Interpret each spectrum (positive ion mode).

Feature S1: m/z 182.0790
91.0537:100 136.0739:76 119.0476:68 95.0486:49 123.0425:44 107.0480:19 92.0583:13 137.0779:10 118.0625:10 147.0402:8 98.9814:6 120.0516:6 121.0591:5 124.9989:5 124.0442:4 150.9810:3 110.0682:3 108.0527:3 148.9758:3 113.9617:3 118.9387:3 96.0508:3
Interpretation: Likely Tyrosine, NC(Cc1ccc(O)cc1)C(=O)O (C9H11NO3, [M+H]+). Likely class: Carboxylic acids and derivatives. RT = 20 s.
Structure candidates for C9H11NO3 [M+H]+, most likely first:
  Tyrosine, NC(Cc1ccc(O)cc1)C(=O)O: 0.89
  not listed: 0.11
Peak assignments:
  136.0739 = C8H10NO+ tyrosine immonium
  123.0425 = C7H7O2+ (C2H5NO lost)
  119.0476 = C8H7O+ (CH5NO2 lost)
  107.0480 = C7H7O+ hydroxybenzyl
  95.0486 = C6H7O+ (C3H5NO2 lost)
  91.0537 = C7H7+ benzyl/tropylium

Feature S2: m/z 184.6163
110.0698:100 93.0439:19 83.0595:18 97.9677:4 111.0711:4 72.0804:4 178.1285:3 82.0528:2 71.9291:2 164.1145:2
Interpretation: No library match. Formula: undetermined. RT = 77 s

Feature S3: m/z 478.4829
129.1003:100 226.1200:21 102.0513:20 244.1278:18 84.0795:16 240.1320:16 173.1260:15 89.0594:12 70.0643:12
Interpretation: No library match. Formula: undetermined. Small ions: 89.0594 C4H9O2+, 84.0795 C5H10N+, 70.0643 C4H8N+. RT = 181 s

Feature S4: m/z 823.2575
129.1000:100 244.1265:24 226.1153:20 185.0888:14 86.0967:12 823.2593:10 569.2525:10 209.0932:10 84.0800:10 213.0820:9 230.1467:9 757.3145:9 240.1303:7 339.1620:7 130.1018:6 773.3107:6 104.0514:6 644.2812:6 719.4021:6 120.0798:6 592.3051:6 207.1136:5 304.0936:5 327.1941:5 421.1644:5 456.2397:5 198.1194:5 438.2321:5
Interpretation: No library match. Formula: undetermined. Small ions: 120.0798 C8H10N+, 84.0800 C5H10N+. RT = 182 s

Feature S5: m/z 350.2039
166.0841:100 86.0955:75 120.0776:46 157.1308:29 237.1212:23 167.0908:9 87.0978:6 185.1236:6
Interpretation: [M+H]+ of C18H27N3O4; probably Ile-Ala-Phe, CCC(C)C(N)C(=O)NC(C)C(=O)NC(Cc1ccccc1)C(=O)O or a near isomer. Likely class: Polypeptides. RT = 188 s.
Structure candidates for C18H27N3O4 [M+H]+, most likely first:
  Ile-Ala-Phe, CCC(C)C(N)C(=O)NC(C)C(=O)NC(Cc1ccccc1)C(=O)O: 0.72
  Leu-Ala-Phe, CC(C)CC(N)C(=O)NC(C)C(=O)NC(Cc1ccccc1)C(=O)O: 0.06
  not listed: 0.22
Peak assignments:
  237.1212 = C12H17N2O3+ (C6H11NO lost)
  166.0841 = C9H12NO2+ (C9H16N2O2 lost)
  86.0955 = C5H12N+

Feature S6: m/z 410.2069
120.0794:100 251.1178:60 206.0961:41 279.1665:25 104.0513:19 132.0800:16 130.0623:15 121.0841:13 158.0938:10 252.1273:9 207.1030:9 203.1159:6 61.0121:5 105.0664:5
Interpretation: Tentatively Met-Phe-Leu, CSCCC(N)C(=O)NC(Cc1ccccc1)C(=O)NC(CC(C)C)C(=O)O or a related isomer (C20H31N3O4S, [M+H]+). Likely class: Polypeptides. RT = 216 s.
Structure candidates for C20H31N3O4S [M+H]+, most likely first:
  Met-Phe-Leu, CSCCC(N)C(=O)NC(Cc1ccccc1)C(=O)NC(CC(C)C)C(=O)O: 0.55
  Met-Phe-Ile, CCC(C)C(NC(=O)C(Cc1ccccc1)NC(=O)C(N)CCSC)C(=O)O: 0.06
  not listed: 0.39
Peak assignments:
  279.1665 = C15H23N2O3+ (C5H9NOS lost)
  251.1178 = C13H19N2OS+ (C7H13NO3 lost)
  207.1030 = C9H19O3S+
  203.1159 = C12H15N2O+
  132.0800 = C9H10N+
  120.0794 = C8H10N+
  104.0513 = C4H10NS+

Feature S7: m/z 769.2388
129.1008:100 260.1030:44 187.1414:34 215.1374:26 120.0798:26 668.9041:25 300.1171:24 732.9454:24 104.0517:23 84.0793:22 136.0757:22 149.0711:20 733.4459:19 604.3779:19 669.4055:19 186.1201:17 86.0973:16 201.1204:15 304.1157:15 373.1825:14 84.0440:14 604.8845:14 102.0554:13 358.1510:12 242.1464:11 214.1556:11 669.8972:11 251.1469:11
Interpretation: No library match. Formula: undetermined. Small ions: 129.1008 C6H13N2O+, 120.0798 C8H10N+, 84.0793 C5H10N+, 84.0440 C4H6NO+. RT = 237 s

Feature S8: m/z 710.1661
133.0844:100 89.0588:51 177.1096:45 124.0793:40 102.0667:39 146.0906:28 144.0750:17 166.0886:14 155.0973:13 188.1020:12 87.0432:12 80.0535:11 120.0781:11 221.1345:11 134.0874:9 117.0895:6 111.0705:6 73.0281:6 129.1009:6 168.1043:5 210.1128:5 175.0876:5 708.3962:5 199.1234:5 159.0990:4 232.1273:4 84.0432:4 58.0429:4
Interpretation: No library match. Formula: undetermined. Small ions: 146.0906 C5H12N3O2+, 144.0750 C5H10N3O2+, 133.0844 C6H13O3+, 129.1009 C6H13N2O+, 89.0588 C4H9O2+, 87.0432 C4H7O2+, 73.0281 C3H5O2+. RT = 280 s

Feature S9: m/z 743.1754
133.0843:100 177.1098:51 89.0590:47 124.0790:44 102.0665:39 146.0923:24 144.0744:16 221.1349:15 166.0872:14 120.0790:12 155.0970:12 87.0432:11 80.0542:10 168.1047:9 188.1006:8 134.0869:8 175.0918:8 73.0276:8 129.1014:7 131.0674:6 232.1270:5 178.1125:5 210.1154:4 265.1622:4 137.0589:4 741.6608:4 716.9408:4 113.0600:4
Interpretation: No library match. Formula: undetermined. Small ions: 129.1014 C6H13N2O+, 120.0790 C8H10N+, 89.0590 C4H9O2+, 87.0432 C4H7O2+, 73.0276 C3H5O2+. RT = 282 s

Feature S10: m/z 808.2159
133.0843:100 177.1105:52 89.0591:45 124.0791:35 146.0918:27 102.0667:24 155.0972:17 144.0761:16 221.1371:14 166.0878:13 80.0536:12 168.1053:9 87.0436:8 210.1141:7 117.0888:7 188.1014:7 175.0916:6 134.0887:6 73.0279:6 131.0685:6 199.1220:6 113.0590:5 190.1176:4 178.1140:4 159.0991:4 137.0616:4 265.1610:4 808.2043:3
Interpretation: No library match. Formula: undetermined. Small ions: 133.0843 C6H13O3+, 113.0590 C6H9O2+, 89.0591 C4H9O2+, 87.0436 C4H7O2+, 73.0279 C3H5O2+. RT = 285 s

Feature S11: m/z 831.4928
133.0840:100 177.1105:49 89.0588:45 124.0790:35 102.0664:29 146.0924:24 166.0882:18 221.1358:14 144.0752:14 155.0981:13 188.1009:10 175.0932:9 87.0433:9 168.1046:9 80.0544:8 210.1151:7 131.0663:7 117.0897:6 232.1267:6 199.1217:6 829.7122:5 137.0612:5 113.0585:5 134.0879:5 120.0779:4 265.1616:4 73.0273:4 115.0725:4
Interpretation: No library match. Formula: undetermined. Small ions: 144.0752 C5H10N3O2+, 117.0897 C6H13O2+, 89.0588 C4H9O2+, 87.0433 C4H7O2+. RT = 286 s

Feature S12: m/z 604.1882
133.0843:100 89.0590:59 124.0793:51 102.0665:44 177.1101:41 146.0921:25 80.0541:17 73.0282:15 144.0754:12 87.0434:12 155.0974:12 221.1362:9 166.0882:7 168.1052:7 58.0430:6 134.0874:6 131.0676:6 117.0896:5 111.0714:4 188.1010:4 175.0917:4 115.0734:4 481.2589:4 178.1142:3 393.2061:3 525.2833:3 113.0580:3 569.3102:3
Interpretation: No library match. Formula: undetermined. Small ions: 144.0754 C5H10N3O2+, 117.0896 C6H13O2+, 89.0590 C4H9O2+, 87.0434 C4H7O2+, 73.0282 C3H5O2+. RT = 290 s

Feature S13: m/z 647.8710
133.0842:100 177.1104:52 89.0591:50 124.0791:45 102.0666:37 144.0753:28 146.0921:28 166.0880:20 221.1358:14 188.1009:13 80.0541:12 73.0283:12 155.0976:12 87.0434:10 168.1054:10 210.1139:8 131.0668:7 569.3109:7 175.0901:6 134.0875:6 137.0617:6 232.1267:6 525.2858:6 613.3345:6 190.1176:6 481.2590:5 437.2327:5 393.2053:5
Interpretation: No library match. Formula: undetermined. Small ions: 144.0753 C5H10N3O2+, 89.0591 C4H9O2+, 87.0434 C4H7O2+, 73.0283 C3H5O2+. RT = 291 s

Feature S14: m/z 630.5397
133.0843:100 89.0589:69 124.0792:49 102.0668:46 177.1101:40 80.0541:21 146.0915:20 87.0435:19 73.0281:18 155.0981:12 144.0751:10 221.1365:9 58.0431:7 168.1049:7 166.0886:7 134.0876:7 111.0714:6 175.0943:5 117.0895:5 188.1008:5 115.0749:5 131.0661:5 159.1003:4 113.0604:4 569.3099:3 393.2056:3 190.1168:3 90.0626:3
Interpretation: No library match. Formula: undetermined. Small ions: 144.0751 C5H10N3O2+, 89.0589 C4H9O2+, 87.0435 C4H7O2+, 73.0281 C3H5O2+. RT = 293 s

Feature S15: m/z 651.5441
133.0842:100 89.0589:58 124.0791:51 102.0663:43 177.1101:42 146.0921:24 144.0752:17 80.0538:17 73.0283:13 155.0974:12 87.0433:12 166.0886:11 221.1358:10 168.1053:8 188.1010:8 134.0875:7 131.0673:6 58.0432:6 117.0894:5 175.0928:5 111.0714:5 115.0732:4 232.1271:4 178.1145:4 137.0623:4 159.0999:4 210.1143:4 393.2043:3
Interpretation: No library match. Formula: undetermined. Small ions: 144.0752 C5H10N3O2+, 89.0589 C4H9O2+, 87.0433 C4H7O2+, 73.0283 C3H5O2+. RT = 293 s

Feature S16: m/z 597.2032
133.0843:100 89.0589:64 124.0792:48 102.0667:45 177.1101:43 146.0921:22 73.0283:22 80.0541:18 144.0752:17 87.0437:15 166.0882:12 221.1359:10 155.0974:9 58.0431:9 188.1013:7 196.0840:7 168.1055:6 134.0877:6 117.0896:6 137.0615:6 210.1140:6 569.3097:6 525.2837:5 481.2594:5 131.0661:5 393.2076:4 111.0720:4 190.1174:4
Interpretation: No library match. Formula: undetermined. Small ions: 144.0752 C5H10N3O2+, 117.0896 C6H13O2+, 89.0589 C4H9O2+, 87.0437 C4H7O2+, 73.0283 C3H5O2+. RT = 294 s

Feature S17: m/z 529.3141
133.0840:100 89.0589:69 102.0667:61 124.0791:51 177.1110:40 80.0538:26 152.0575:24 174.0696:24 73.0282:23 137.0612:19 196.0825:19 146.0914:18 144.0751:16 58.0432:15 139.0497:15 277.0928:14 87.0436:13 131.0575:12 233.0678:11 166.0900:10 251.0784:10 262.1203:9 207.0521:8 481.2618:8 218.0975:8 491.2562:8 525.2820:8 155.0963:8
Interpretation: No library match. Formula: undetermined. Small ions: 144.0751 C5H10N3O2+, 89.0589 C4H9O2+, 87.0436 C4H7O2+, 73.0282 C3H5O2+. RT = 295 s

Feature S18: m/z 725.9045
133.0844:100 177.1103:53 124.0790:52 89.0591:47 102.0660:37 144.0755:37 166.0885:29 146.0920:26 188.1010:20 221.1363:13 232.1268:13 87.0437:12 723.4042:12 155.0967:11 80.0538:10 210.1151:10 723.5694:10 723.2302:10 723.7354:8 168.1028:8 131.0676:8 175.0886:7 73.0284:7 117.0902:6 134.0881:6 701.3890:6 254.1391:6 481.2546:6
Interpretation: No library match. Formula: undetermined. Small ions: 144.0755 C5H10N3O2+, 133.0844 C6H13O3+, 117.0902 C6H13O2+, 89.0591 C4H9O2+, 87.0437 C4H7O2+. RT = 295 s

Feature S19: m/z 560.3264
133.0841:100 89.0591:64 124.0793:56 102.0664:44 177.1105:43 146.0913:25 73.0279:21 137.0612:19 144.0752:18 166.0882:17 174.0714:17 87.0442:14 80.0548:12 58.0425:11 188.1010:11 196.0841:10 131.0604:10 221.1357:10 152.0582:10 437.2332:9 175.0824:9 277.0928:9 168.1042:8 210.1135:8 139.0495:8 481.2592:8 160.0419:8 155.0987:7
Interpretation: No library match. Formula: undetermined. Small ions: 144.0752 C5H10N3O2+, 89.0591 C4H9O2+, 73.0279 C3H5O2+. RT = 297 s

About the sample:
Organism: Homo sapiens
Acquired on: impact
Study design: Metabolomics of intestinal biopsies from people with inflammatory bowel disease (IBD), sampled at several time points. Runs include blanks, solvent tests, standard mixes and a pooled QC alongside the biopsy samples.
Clinical group: inflammatory bowel disease
Material: intestinal biopsy
Keywords: IBD, Biopsy, GNPS, metabolomics
